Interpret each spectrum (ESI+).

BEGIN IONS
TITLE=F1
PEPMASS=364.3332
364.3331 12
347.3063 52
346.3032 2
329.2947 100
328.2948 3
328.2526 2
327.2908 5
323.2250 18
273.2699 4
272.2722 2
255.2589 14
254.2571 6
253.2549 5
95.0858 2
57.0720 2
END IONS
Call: Precursor loses NH3 to 347.3063. Candidate ion formulas, none certain: C22H42N3O+ 0.97. Top candidate: [M+H]+ of C22H41N3O. Under C22H42N3O+: fragment formulas: 347.3063 C22H39N2O+, 329.2947 C22H37N2+, 253.2549 C17H33O+. tR 3.2 min.

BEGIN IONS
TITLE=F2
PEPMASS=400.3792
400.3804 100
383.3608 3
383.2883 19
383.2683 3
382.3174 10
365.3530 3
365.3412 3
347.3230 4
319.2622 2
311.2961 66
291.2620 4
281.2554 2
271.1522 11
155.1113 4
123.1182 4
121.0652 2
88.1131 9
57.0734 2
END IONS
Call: Ion formula probably C24H50NO3+. tR 3.2 min.
Peak formulas, by exact mass: 400.3804: C24H50NO3+ (precursor); 365.3412: C24H45O2+ (loss of H2O + NH3); 311.2961: C20H39O2+ (loss of C4H11NO); 88.1131: C5H14N+

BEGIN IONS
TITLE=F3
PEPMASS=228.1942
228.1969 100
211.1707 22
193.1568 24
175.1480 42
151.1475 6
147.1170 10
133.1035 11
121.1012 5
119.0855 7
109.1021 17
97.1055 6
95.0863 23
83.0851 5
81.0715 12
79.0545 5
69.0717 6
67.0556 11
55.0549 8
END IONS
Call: Precursor loses H2O + NH3 to 193.1568. By mass alone: 83.0851 C6H11+. tR 3.3 min.

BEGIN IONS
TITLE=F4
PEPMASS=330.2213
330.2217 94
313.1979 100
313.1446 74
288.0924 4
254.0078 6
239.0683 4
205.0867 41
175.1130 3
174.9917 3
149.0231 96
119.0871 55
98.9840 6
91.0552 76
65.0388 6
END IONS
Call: Ion formula probably C24H28N+. tR 3.3 min.

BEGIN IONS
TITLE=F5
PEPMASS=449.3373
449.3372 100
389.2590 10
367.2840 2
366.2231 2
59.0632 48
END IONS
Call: Ion formula probably C26H45N2O4+. Another ion of the same compound would help confirm this. tR 3.3 min.

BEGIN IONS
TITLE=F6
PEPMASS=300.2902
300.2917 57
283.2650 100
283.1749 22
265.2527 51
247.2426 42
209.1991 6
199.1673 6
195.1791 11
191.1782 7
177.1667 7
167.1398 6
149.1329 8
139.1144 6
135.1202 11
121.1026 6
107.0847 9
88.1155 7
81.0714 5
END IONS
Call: Likely the lipid FA 18:1 (C18H34O2, [M+NH4]+). This scan alone may not settle the call. tR 3.3 min.
Peak formulas, by exact mass: 300.2917: C18H38NO2+ (precursor); 283.2650: C18H35O2+ (loss of NH3); 265.2527: C18H33O+ (loss of H2O + NH3); 247.2426: C18H31+ (loss of 2 H2O + NH3); 149.1329: C11H17+ (loss of C7H21NO2)

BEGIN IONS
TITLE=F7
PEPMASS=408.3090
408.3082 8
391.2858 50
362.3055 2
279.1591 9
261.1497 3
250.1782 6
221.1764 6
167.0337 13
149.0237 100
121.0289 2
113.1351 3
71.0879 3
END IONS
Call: Likely formula C24H38O4 ([M+NH4]+, ion C24H42NO4+). Likely class: Benzene and substituted derivatives. tR 3.4 min.
Peak formulas, by exact mass: 408.3082: C24H42NO4+ (precursor); 391.2858: C24H39O4+ (loss of NH3); 279.1591: C16H23O4+ (loss of C8H19N); 221.1764: C11H25O4+ (loss of C13H17N); 167.0337: C8H7O4+; 149.0237: C8H5O3+
Structure candidates for C24H38O4 [M+NH4]+, most likely first: Bis(2-ethylhexyl) terephthalate, CCCCC(CC)COC(=O)c1ccc(C(=O)OCC(CC)CCCC)cc1 (30%); bis(2-ethylhexyl) benzene-1,3-dicarboxylate, CCCCC(CC)COC(=O)c1cccc(C(=O)OCC(CC)CCCC)c1 (9%); dioctyl benzene-1,4-dicarboxylate, CCCCCCCCOC(=O)c1ccc(C(=O)OCCCCCCCC)cc1 (6%); bis(6-methylheptyl) benzene-1,3-dicarboxylate, CC(C)CCCCCOC(=O)c1cccc(C(=O)OCCCCCC(C)C)c1 (4%); dioctyl benzene-1,3-dicarboxylate, CCCCCCCCOC(=O)c1cccc(C(=O)OCCCCCCCC)c1 (4%); other (47%)

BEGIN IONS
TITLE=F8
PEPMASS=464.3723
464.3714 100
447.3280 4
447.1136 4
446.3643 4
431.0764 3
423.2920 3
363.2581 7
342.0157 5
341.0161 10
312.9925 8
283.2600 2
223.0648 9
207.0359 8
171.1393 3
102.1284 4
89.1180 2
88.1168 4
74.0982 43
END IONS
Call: Composition C28H50NO4+; not identified further. This scan alone may not settle the call. tR 3.4 min.

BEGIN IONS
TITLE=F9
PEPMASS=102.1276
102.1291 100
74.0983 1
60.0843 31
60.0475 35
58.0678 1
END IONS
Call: Ion formula probably C6H16N+. tR 3.4 min.

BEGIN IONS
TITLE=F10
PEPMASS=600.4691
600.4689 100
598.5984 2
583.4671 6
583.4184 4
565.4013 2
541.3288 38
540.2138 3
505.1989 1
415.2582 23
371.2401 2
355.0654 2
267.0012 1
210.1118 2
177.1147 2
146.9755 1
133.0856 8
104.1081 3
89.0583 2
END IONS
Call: Composition C30H66NO10+; not identified further. This scan alone may not settle the call. tR 3.5 min.

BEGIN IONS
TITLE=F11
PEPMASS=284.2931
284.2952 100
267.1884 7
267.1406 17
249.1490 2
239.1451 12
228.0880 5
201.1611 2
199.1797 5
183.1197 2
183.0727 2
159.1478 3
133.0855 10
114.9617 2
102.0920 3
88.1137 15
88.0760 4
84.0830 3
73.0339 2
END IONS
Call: By mass alone: 88.0760 C4H10NO+. tR 3.5 min.

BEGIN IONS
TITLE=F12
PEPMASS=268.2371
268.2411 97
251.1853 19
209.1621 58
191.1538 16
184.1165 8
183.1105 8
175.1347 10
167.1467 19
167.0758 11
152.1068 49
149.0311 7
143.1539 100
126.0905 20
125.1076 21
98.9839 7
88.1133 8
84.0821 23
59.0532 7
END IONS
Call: By mass alone: 143.1539 C8H19N2+, 125.1076 C7H13N2+, 88.1133 C5H14N+. tR 3.6 min.

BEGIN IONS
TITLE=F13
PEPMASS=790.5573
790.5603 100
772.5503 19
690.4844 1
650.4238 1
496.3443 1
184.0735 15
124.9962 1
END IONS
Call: Ion formula probably C42H81NO10P+. tR 3.6 min.
Peak formulas, by exact mass: 790.5603: C42H81NO10P+ (precursor); 772.5503: C42H79NO9P+ (loss of H2O); 496.3443: C24H51NO7P+; 184.0735: C5H15NO4P+

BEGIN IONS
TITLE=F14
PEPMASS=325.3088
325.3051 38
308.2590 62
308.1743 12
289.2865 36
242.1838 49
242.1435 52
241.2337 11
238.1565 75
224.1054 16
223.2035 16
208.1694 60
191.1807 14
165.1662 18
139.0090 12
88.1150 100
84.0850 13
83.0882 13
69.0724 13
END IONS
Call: Ion formula probably C21H41O2+. This scan alone may not settle the call. tR 3.6 min.

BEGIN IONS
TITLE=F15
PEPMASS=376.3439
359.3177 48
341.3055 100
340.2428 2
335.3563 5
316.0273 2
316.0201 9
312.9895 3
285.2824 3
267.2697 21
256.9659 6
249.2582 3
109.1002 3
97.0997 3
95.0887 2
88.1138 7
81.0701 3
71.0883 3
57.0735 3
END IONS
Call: Ion formula probably C21H46NO4+. Another ion of the same compound would help confirm this. tR 3.7 min.
Peak formulas, by exact mass: 359.3177: C21H43O4+ (loss of NH3); 341.3055: C21H41O3+ (loss of H2O + NH3); 267.2697: C18H35O+ (loss of C3H11NO3)

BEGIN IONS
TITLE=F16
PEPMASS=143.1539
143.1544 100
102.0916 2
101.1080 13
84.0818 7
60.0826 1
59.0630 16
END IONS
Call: Likely formula C8H18N2 ([M+H]+, ion C8H19N2+). Likely class: Organonitrogen compounds. tR 3.7 min.
Peak formulas, by exact mass: 143.1544: C8H19N2+ (precursor); 101.1080: C5H13N2+ (loss of C3H6); 84.0818: C5H10N+ (loss of C3H9N)
Structure candidates for C8H18N2 [M+H]+, most likely first: N,N'-di(propan-2-yl)ethene-1,2-diamine, CC(C)NC=CNC(C)C (6%); N,N'-di(propan-2-yl)ethanimidamide, CC(=NC(C)C)NC(C)C (6%); other (88%)

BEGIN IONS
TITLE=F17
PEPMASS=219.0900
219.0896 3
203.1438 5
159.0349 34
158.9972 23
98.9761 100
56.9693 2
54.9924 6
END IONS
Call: Reads as metal adduct ion. tR 3.7 min.

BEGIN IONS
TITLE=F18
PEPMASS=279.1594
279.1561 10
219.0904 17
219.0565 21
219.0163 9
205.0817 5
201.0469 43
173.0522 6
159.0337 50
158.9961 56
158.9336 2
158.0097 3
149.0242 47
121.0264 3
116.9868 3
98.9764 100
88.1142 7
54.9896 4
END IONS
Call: Probably not a sample metabolite as such: calcium adduct ion, CaC10H27N2O4+. tR 3.7 min.

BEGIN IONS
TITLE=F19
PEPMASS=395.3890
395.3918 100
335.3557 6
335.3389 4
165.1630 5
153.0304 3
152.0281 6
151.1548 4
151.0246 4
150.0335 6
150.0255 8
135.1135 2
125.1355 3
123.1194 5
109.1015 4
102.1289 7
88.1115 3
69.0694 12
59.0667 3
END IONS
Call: By mass alone: 109.1015 C8H13+, 102.1289 C6H16N+, 88.1115 C5H14N+, 69.0694 C5H9+. tR 3.7 min.

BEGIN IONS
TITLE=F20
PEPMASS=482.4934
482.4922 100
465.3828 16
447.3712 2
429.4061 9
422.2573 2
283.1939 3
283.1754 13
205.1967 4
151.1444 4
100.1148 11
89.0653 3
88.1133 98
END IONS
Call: By mass alone: 88.1133 C5H14N+. Candidate ion formulas, none certain: C31H64NO2+ 0.46. tR 3.8 min.

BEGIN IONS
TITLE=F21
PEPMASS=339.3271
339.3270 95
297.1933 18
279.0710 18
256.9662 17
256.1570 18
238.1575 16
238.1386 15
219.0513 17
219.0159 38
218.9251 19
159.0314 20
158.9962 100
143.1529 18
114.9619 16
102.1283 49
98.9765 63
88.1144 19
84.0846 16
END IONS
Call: By mass alone: 102.1283 C6H16N+. tR 3.8 min.

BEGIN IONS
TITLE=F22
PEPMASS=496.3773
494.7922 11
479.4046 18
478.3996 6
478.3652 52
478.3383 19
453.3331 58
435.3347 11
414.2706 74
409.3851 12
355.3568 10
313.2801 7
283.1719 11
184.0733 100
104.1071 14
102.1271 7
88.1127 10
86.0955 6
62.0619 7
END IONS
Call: Composition C25H55NO6P+; not identified further. Likely class: Glycerophospholipids. This scan alone may not settle the call. tR 3.9 min.
Peak formulas, by exact mass: 478.3652: C25H53NO5P+ (loss of H2O); 453.3331: C23H50O6P+ (loss of C2H5N); 355.3568: C23H47O2+ (loss of C2H8NO4P); 184.0733: C5H15NO4P+; 104.1071: C5H14NO+; 102.1271: C6H16N+; 88.1127: C5H14N+

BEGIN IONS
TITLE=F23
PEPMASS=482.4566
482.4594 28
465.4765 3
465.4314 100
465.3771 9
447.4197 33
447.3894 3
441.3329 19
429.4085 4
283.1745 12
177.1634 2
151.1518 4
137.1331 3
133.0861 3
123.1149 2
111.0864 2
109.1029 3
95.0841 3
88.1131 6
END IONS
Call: Likely formula C30H56O3 ([M+NH4]+, ion C30H60NO3+). tR 4.0 min.
Peak formulas, by exact mass: 482.4594: C30H60NO3+ (precursor); 465.4314: C30H57O3+ (loss of NH3); 447.4197: C30H55O2+ (loss of H2O + NH3)
Structure candidates for C30H56O3 [M+NH4]+, most likely first: 4-hydroxy-5-methyl-3-[(Z)-pentacos-16-enyl]oxolan-2-one, CCCCCCCCC=CCCCCCCCCCCCCCCCC1C(=O)OC(C)C1O (18%); O=C1CCCCCCCCCCCCCCCCCCCCCCCCC(=O)OCCCC1 (in silico) (7%); 3-hexacosyloxolane-2,5-dione, CCCCCCCCCCCCCCCCCCCCCCCCCCC1CC(=O)OC1=O (4%); other (71%)

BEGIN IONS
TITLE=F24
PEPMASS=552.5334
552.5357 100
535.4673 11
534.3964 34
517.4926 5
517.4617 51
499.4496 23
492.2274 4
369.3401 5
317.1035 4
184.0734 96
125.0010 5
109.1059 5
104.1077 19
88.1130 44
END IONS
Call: By mass alone: 104.1077 C5H14NO+, 88.1130 C5H14N+. tR 4.0 min.

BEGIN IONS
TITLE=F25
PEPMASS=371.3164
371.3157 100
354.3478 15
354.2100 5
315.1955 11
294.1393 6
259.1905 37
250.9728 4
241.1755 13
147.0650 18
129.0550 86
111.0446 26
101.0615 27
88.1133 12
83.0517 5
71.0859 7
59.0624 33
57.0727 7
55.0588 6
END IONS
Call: Likely formula C22H42O4 ([M+H]+, ion C22H43O4+). Likely class: Fatty Acyls. This scan alone may not settle the call. tR 4.2 min.
Peak formulas, by exact mass: 371.3157: C22H43O4+ (precursor); 259.1905: C14H27O4+ (loss of C8H16); 147.0650: C6H11O4+; 129.0550: C6H9O3+; 111.0446: C6H7O2+; 71.0859: C5H11+
Structure candidates for C22H42O4 [M+H]+, most likely first: Dioctyl adipate, CCCCCCCCOC(=O)CCCCC(=O)OCCCCCCCC (30%); Di(2-ethylhexyl) adipate, CCCCC(CC)COC(=O)CCCCC(=O)OCC(CC)CCCC (19%); other (51%)

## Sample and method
Source: Mus musculus
This injection: enos background: +/+; health: control; material: plasma; genotype: db/m
Study: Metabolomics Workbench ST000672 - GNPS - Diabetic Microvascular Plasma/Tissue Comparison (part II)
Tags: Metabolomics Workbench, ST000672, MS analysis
